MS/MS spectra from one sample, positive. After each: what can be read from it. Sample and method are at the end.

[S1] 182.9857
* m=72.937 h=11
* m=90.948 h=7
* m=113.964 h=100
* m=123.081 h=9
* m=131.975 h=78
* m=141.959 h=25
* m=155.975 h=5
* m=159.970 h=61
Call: Likely inorganic or metal-containing ion. (p = 0.80). Elutes at 11.9 min. Collision energy 30.

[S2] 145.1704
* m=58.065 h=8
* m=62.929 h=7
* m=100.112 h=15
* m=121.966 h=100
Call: Tentative composition C8H21N2+. Some main peaks are unassigned, so the spectrum may be mixed. The spectrum may be mixed. Elutes at 11.9 min. Collision energy 30.

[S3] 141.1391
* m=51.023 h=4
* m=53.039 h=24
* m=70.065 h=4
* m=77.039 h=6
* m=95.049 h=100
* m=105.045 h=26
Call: C8H17N2+; most likely C8H16N2 as [M+H]+. No structure assigned. Some main peaks are unassigned, so the spectrum may be mixed. The spectrum may be mixed. Elutes at 11.9 min. Collision energy 30.

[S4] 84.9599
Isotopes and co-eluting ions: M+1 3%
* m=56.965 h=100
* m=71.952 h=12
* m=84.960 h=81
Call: Likely inorganic or metal-containing ion. This scan alone may not settle the call. (p = 0.78). Elutes at 11.9 min. Collision energy 30.

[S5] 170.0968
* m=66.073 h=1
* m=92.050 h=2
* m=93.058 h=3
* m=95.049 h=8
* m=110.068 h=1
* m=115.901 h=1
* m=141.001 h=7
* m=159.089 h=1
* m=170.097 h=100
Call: Tentative composition C12H12N+. This scan alone may not settle the call. Elutes at 11.8 min. Collision energy 30.

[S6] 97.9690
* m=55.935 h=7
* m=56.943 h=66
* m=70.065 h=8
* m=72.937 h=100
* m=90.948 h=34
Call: Likely inorganic or metal-containing ion. (p = 0.80). Elutes at 11.8 min. Collision energy 30.

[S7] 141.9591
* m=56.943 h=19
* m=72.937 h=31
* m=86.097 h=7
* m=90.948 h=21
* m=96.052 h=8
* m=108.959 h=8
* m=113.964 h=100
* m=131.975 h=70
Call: Likely inorganic or metal-containing ion. (p = 0.80). Elutes at 11.9 min. Collision energy 30.

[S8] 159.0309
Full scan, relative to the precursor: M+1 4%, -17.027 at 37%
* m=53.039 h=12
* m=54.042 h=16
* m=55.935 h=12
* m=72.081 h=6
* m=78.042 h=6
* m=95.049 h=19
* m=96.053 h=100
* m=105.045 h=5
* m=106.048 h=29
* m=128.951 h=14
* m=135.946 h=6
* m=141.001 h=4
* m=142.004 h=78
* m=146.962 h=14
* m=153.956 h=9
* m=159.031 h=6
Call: Neutral losses: NH3 to 142.004. Fragments with one fitting formula: 95.049 C6H7O+, 53.039 C4H5+. No confident formula. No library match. Elutes at 11.9 min. Collision energy 30.

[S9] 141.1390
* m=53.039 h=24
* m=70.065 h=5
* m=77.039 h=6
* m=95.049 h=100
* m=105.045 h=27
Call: C8H17N2+; most likely C8H16N2 as [M+H]+. No structure assigned. Some main peaks are unassigned, so the spectrum may be mixed. The spectrum may be mixed. Elutes at 11.8 min. Collision energy 30.

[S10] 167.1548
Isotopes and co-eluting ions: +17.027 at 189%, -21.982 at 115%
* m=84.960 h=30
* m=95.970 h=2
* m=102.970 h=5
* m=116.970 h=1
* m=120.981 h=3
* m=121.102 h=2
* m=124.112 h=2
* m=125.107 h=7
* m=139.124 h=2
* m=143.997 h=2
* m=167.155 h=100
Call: Composition C10H19N2+; not identified further. This scan alone may not settle the call. Elutes at 11.9 min. Collision energy 30.

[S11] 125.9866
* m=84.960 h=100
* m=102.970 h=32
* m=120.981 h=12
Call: Probably not a sample metabolite as such: calcium adduct ion, CaC3H4NO2+. (p = 0.65). Elutes at 11.8 min. Collision energy 30.

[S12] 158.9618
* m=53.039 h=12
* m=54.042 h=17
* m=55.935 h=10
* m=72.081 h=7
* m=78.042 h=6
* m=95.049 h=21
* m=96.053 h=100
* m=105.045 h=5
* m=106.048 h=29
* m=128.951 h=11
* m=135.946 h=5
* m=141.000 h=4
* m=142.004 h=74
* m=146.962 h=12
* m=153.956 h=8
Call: No confident formula. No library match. The spectrum may be mixed. Elutes at 11.8 min. Collision energy 30.

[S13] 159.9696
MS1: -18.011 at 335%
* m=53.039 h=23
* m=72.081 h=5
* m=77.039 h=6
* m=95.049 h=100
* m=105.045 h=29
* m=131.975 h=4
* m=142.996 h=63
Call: No confident formula. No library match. Elutes at 11.8 min. Collision energy 30.

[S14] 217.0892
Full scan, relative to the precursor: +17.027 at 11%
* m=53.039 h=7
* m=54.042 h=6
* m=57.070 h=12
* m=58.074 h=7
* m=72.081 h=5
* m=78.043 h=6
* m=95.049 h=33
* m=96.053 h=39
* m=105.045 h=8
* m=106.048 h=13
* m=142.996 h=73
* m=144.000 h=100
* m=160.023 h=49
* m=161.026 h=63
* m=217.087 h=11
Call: Probably not a sample metabolite as such: magnesium adduct ion, MgC4H16N3O4Na+. (p = 0.55). Elutes at 11.9 min. Collision energy 30.

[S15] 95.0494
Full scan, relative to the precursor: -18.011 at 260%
* m=53.039 h=11 [C4H5+]
* m=55.055 h=2
* m=67.054 h=4 [C5H7+]
* m=77.038 h=2 [C6H5+]
* m=95.049 h=100 [precursor]
Call: C6H7O+; most likely C6H6O as [M+H]+. No structure assigned. (p = 0.88). Elutes at 11.9 min. Collision energy 30.
Possible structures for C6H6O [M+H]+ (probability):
Phenol, Oc1ccccc1 0.42
something else 0.58

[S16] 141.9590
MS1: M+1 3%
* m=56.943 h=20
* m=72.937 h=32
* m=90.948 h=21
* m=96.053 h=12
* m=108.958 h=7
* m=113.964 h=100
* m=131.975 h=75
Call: Likely inorganic or metal-containing ion. (p = 0.80). Elutes at 11.9 min. Collision energy 30.

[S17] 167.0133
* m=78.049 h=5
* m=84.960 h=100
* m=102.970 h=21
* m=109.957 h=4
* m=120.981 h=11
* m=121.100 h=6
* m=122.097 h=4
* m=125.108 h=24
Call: Likely inorganic or metal-containing ion. (p = 0.80). Elutes at 11.9 min. Collision energy 30.

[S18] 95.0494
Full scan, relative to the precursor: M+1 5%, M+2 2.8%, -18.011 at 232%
* m=53.039 h=8 [C4H5+]
* m=67.054 h=7 [C5H7+]
* m=77.039 h=2 [C6H5+]
* m=95.049 h=100 [precursor]
Call: C6H7O+; most likely C6H6O as [M+H]+. No structure assigned. (p = 0.88). Elutes at 11.8 min. Collision energy 30.
Possible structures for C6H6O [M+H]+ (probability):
Phenol, Oc1ccccc1 0.43
something else 0.57

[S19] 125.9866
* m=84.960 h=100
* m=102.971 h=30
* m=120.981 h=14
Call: Probably not a sample metabolite as such: calcium adduct ion, CaC3H4NO2+. (p = 0.65). Elutes at 11.9 min. Collision energy 30.

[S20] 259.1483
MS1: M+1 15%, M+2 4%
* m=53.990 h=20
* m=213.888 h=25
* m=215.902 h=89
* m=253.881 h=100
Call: Likely inorganic or metal-containing ion. This scan alone may not settle the call. (p = 0.78). Elutes at 11.9 min. Collision energy 30.

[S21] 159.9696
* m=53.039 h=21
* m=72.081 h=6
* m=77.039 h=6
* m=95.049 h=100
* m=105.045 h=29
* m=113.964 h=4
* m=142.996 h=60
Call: No confident formula. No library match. The spectrum may be mixed. Elutes at 11.9 min. Collision energy 30.

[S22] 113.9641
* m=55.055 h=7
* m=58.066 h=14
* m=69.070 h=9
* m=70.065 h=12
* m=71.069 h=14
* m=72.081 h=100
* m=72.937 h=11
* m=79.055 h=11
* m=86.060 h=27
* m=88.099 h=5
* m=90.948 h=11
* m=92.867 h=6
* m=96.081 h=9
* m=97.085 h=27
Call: No confident formula. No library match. The spectrum may be mixed. Elutes at 11.9 min. Collision energy 30.

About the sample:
Instrument: Thermo Q Exactive Plus Orbitrap
Method: HILIC, positive mode
Run type: pooled QC
This injection: material: Jejunum
Title: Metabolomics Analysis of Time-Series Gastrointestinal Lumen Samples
